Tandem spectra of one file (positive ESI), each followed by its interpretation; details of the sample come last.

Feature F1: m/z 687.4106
[421.346,100] (C30H45O+), [127.039,62] (C6H7O3+), [439.357,54] (C30H47O2+),
[85.029,33] (C4H5O2+), [231.050,31] (C9H11O7+), [127.112,30] (C8H15O+),
[213.040,28] (C9H9O6+), [109.101,26] (C8H13+), [381.314,22] (C27H41O+),
[187.148,20] (C14H19+), [669.395,19], [145.050,17] (C6H9O4+),
[249.059,17], [334.801,17], [109.029,17] (C6H5O2+),
[163.147,16] (C12H19+), [97.029,16] (C5H5O2+), [403.337,14] (C30H43+),
[687.414,14] (C39H59O10+ (precursor)), [99.044,14] (C5H7O2+), [334.840,12],
[69.034,11] (C4H5O+)
-> Tentative composition C39H59O10+. (p = 0.89). Retention 6.2 min.

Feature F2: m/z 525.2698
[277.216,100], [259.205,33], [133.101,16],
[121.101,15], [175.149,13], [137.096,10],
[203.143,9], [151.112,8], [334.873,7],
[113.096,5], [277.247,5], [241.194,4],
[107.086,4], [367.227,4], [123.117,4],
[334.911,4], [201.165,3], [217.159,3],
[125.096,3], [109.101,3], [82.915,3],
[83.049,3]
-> Candidate ion formulas, none certain: C27H41O10+ 0.76. Under C27H41O10+: fragment formulas: 367.227 C24H31O3+, 277.216 C18H29O2+, 259.205 C18H27O+, 241.194 C18H25+, 203.143 C14H19O+, 175.149 C13H19+, 151.112 C10H15O+, 137.096 C9H13O+, 133.101 C10H13+, 121.101 C9H13+, 113.096 C7H13O+, 107.086 C8H11+. Retention 6.4 min.

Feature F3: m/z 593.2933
[593.293,100] (C29H46NaO11+ (precursor)), [549.303,28] (C28H46NaO9+ loss of CO2), [575.282,21] (C29H44NaO10+ loss of H2O),
[531.294,7] (C28H44NaO8+ loss of CH2O3), [557.270,6], [507.292,5] (C26H44NaO8+ loss of C3H2O3),
[345.239,4] (C20H34NaO3+), [489.281,2] (C26H42NaO7+), [289.054,2],
[513.282,1] (C28H42NaO7+ loss of CH4O4), [137.132,1] (C10H17+), [480.679,1],
[271.040,1], [576.029,1], [81.071,1],
[327.230,1]
-> Likely C=C1C(OC2OC(CO)C(O)C(O)C2O)CC2C(C)(C)C(O)CCC2(C)C1CCC(C)=CCOC(=O)CC(=O)O or a close isomer (C29H46O11, [M+Na]+). Likely class: Prenol lipids. (p = 0.80). Retention 6.1 min.
Structure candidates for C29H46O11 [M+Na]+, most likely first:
C=C1C(OC2OC(CO)C(O)C(O)C2O)CC2C(C)(C)C(O)CCC2(C)C1CCC(C)=CCOC(=O)CC(=O)O, p=0.29
C=C1C(OC2OC(COC(=O)CC(=O)O)C(O)C(O)C2O)CC2C(C)(C)C(O)CCC2(C)C1CCC(C)=CCO, p=0.11
other, p=0.60

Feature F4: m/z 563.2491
[315.195,100] (C20H27O3+), [297.185,20] (C20H25O2+), [127.039,16] (C6H7O3+),
[563.249,10] (C29H39O11+ (precursor)), [85.029,9] (C4H5O2+), [109.029,7] (C6H5O2+),
[201.091,6] (C13H13O2+), [145.050,6] (C6H9O4+), [283.169,5] (C19H23O2+),
[105.018,5] (C3H5O4+), [69.034,5] (C4H5O+), [279.174,5] (C20H23O+),
[159.029,5] (C6H7O5+), [187.075,4] (C12H11O2+), [285.185,4],
[269.190,3], [251.181,3], [203.107,3],
[189.090,3], [177.088,3], [97.029,3],
[215.107,3]
-> C29H39O11+; most likely C29H38O11 as [M+H]+. No structure assigned. (p = 0.85). Retention 6.1 min.

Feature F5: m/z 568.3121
[285.221,100] (C20H29O+), [267.210,68] (C20H27+), [568.311,46] (C29H46NO10+ (precursor)),
[127.039,34] (C6H7O3+), [85.029,27] (C4H5O2+), [105.018,21] (C3H5O4+),
[309.219,18], [145.050,16] (C6H9O4+), [231.049,15],
[393.241,15] (C26H33O3+), [159.029,9] (C6H7O5+), [189.128,9] (C13H17O+),
[375.231,8] (C26H31O2+), [497.252,8] (C29H37O7+ loss of H9NO3), [411.253,8] (C26H35O4+),
[109.029,8] (C6H5O2+), [189.039,6] (C7H9O6+), [97.029,6] (C5H5O2+),
[351.231,6], [327.233,5] (C22H31O2+), [533.270,5],
[249.061,5] (C9H13O8+)
-> Tentative composition C29H46NO10+. Another ion of the same compound would help confirm this. (p = 0.63). Retention 6.2 min.

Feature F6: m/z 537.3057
[163.148,100] (C12H19+), [271.242,83] (C20H31+), [127.039,51] (C6H7O3+),
[85.029,32] (C4H5O2+), [289.252,31] (C20H33O+), [161.132,31] (C12H17+),
[175.148,24] (C13H19+), [145.049,24] (C6H9O4+), [109.029,21] (C6H5O2+),
[147.117,20] (C11H15+), [159.029,20] (C6H7O5+), [189.164,15] (C14H21+),
[149.132,15] (C11H17+), [105.019,15] (C3H5O4+), [231.050,14] (C9H11O7+),
[109.102,13] (C8H13+), [95.086,12] (C7H11+), [273.258,11] (C20H33+),
[215.180,11] (C16H23+), [177.163,10] (C13H21+), [107.086,10] (C8H11+),
[201.164,10] (C15H21+)
-> Tentative composition C29H45O9+. (p = 0.76). Retention 7.0 min.

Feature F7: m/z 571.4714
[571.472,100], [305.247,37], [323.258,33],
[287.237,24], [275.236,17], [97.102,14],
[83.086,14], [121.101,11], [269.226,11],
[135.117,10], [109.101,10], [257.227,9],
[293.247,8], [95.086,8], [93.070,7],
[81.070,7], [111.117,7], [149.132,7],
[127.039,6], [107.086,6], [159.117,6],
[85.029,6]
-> Candidate ion formulas, none certain: C37H63O4+ 0.87. Under C37H63O4+: fragment formulas: 323.258 C20H35O3+, 305.247 C20H33O2+, 293.247 C19H33O2+, 287.237 C20H31O+, 275.236 C19H31O+, 269.226 C20H29+, 257.227 C19H29+, 159.117 C12H15+, 149.132 C11H17+, 135.117 C10H15+, 127.039 C6H7O3+, 121.101 C9H13+, 111.117 C8H15+, 109.101 C8H13+, 107.086 C8H11+, 97.102 C7H13+, 95.086 C7H11+, 93.070 C7H9+, 85.029 C4H5O2+, 83.086 C6H11+, 81.070 C6H9+. Retention 6.7 min.

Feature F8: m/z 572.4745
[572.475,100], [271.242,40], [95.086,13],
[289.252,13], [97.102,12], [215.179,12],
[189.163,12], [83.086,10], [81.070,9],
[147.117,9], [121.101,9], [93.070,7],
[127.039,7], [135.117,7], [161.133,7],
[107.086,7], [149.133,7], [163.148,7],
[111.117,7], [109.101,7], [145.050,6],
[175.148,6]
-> Low-mass fragments fit 163.148 C12H19+, 161.133 C12H17+, 149.133 C11H17+, 147.117 C11H15+, 135.117 C10H15+, 127.039 C6H7O3+, 121.101 C9H13+, 111.117 C8H15+, 109.101 C8H13+, 107.086 C8H11+, 97.102 C7H13+, 95.086 C7H11+, 93.070 C7H9+, 83.086 C6H11+, 81.070 C6H9+. Retention 7.0 min.

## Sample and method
Organism: Satureja montana
Acquired on: Orbitrap Fusion
Sample: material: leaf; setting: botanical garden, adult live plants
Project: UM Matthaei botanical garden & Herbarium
Keywords: Plant peptides
Accession: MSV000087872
